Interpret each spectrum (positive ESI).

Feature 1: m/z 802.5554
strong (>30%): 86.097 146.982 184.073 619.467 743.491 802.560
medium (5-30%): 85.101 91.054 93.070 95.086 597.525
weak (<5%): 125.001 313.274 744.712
Small ions: 95.086 C7H11+, 86.097 C5H12N+, 85.101 C6H13+. RT 462 s.

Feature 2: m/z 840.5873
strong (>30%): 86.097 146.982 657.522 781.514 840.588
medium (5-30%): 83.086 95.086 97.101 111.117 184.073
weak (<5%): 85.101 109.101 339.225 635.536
Losses from the precursor: C3H9N to 781.514. Probably PC O-40:7, C48H84NO7P, as [M+Na]+. Confidence 0.81. RT 464 s.

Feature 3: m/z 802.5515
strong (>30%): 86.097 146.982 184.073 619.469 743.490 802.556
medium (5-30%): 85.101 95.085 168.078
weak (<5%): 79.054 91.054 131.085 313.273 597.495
Small ions: 95.085 C7H11+, 86.097 C5H12N+, 85.101 C6H13+. RT 464 s.

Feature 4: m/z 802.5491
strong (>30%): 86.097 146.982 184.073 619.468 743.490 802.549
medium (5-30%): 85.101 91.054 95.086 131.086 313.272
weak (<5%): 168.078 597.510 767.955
Small ions: 95.086 C7H11+, 86.097 C5H12N+, 85.101 C6H13+. RT 469 s.

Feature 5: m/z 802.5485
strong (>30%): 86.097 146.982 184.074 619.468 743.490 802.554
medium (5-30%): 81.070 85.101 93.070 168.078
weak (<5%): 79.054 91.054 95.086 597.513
Small ions: 86.097 C5H12N+, 85.101 C6H13+, 81.070 C6H9+. RT 471 s.

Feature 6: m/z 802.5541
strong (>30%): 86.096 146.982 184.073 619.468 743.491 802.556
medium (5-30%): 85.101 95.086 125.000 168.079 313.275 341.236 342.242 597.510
Small ions: 95.086 C7H11+, 86.096 C5H12N+, 85.101 C6H13+. RT 473 s.

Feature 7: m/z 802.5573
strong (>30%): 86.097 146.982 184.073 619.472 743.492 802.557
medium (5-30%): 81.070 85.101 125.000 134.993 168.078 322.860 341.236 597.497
Small ions: 86.097 C5H12N+, 85.101 C6H13+, 81.070 C6H9+. RT 474 s.

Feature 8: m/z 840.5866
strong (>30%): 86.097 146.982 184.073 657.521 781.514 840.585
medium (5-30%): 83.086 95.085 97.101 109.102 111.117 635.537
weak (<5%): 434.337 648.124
Losses from the precursor: C3H9N to 781.514. Probably PC O-40:7, C48H84NO7P, as [M+Na]+. Confidence 0.81. RT 475 s.

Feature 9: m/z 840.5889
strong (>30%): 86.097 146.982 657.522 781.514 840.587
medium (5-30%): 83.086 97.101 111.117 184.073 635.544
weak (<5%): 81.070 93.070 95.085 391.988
Losses from the precursor: C3H9N to 781.514. Probably PC O-40:7, C48H84NO7P, as [M+Na]+. Confidence 0.81. RT 478 s.

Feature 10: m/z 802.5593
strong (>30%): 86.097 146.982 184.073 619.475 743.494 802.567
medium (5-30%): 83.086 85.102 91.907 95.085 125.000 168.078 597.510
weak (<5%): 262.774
Small ions: 86.097 C5H12N+, 85.102 C6H13+, 83.086 C6H11+. RT 479 s.

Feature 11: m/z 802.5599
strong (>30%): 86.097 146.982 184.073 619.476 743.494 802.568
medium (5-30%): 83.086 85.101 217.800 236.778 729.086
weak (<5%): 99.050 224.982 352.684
Small ions: 86.097 C5H12N+, 85.101 C6H13+, 83.086 C6H11+. RT 481 s.

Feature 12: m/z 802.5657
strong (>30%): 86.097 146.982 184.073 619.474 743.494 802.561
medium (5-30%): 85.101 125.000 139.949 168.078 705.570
Losses from the precursor: C3H9N to 743.494. Best ion formula, uncertain: C45H82NNaO7P+. RT 483 s.

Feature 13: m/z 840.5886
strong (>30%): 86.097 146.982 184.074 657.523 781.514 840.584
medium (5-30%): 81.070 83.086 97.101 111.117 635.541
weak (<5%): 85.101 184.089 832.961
Losses from the precursor: C3H9N to 781.514. Probably PC O-40:7, C48H84NO7P, as [M+Na]+. Confidence 0.81. RT 484 s.

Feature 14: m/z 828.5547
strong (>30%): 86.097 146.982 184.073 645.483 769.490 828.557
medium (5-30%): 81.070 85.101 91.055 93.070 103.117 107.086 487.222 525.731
Probably PC 38:6, C46H80NO8P, as [M+Na]+. Confidence 0.86. RT 484 s.

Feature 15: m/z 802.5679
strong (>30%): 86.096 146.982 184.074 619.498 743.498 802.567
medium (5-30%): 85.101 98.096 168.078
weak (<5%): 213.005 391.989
Best ion formula, uncertain: C45H82NNaO7P+. RT 487 s.

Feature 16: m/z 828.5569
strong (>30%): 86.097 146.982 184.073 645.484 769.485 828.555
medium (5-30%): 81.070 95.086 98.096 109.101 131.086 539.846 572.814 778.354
Losses from the precursor: C3H9N to 769.485. Likely formula C46H80NO8P ([M+Na]+, ion C46H80NNaO8P+). Likely class: Glycerophospholipids. Confidence 0.81. RT 488 s.

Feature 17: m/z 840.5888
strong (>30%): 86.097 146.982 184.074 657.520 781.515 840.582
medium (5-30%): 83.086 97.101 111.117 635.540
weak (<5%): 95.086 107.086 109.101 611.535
Losses from the precursor: C3H9N to 781.515. Probably PC O-40:7, C48H84NO7P, as [M+Na]+. Confidence 0.81. RT 489 s.

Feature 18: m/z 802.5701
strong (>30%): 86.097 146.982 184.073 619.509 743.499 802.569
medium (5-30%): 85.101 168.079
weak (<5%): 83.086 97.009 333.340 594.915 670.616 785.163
Losses from the precursor: C3H9N to 743.499. Best ion formula, uncertain: C45H82NNaO7P+. RT 492 s.

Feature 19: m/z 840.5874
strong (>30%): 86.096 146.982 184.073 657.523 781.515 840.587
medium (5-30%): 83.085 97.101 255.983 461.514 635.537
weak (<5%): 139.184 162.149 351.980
Losses from the precursor: C3H9N to 781.515. Probably PC O-40:7, C48H84NO7P, as [M+Na]+. Confidence 0.81. RT 495 s.

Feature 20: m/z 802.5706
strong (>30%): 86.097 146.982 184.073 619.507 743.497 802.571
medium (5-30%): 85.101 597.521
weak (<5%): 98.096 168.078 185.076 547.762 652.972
Losses from the precursor: C3H9N to 743.497. Best ion formula, uncertain: C45H82NNaO7P+. RT 497 s.

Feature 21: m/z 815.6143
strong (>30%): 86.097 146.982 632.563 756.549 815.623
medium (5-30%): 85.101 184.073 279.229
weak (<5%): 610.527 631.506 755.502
Small ions: 86.097 C5H12N+, 85.101 C6H13+. RT 501 s.

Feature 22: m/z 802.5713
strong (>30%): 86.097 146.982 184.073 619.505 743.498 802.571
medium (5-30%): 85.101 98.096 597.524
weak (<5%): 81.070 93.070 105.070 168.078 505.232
Losses from the precursor: C3H9N to 743.498. Best ion formula, uncertain: C45H82NNaO7P+. RT 503 s.

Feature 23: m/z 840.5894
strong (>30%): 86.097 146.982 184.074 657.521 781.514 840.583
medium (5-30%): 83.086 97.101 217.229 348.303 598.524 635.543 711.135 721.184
Losses from the precursor: C3H9N to 781.514. Probably PC O-40:7, C48H84NO7P, as [M+Na]+. Confidence 0.81. RT 503 s.

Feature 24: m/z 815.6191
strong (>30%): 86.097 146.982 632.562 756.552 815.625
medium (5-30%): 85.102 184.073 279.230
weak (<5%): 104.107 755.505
Likely formula C43H89N2O8P ([M+Na]+, ion C43H89N2NaO8P+). Likely class: Sphingolipids. Confidence 0.76. RT 504 s.

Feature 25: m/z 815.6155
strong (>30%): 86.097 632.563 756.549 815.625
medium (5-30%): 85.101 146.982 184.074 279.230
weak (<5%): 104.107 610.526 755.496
Small ions: 86.097 C5H12N+, 85.101 C6H13+. RT 505 s.

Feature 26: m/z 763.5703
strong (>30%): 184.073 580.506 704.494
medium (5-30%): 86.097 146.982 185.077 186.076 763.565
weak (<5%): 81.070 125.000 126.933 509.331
Losses from the precursor: C3H9N to 704.494. Best ion formula, uncertain: C42H81N2NaO6P+. A better scan would help confirm this. Confidence 0.84. RT 506 s.

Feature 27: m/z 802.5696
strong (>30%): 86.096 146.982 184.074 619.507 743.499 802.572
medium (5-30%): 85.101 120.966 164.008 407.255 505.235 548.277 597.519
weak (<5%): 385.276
Losses from the precursor: C3H9N to 743.499. Best ion formula, uncertain: C45H82NNaO7P+. RT 508 s.

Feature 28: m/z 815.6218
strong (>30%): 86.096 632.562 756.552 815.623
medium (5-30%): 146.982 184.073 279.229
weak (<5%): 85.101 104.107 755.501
Losses from the precursor: C3H9N to 756.552. Likely formula C43H89N2O8P ([M+Na]+, ion C43H89N2NaO8P+). Likely class: Sphingolipids. Confidence 0.77. RT 509 s.

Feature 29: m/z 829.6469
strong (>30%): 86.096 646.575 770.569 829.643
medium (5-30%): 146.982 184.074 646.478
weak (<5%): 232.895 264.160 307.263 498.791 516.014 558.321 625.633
Composition C44H91N2NaO8P+; not identified further. Likely class: Sphingolipids. A better scan would help confirm this. Confidence 0.92. RT 509 s.

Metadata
Organism or sample type: Tunicata
Instrument: 6545 Q-TOF LC/MS
Preparation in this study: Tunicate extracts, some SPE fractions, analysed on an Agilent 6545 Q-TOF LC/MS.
Method: Agilent 6545 Q-TOF LC/MS
Material: tunicate
Data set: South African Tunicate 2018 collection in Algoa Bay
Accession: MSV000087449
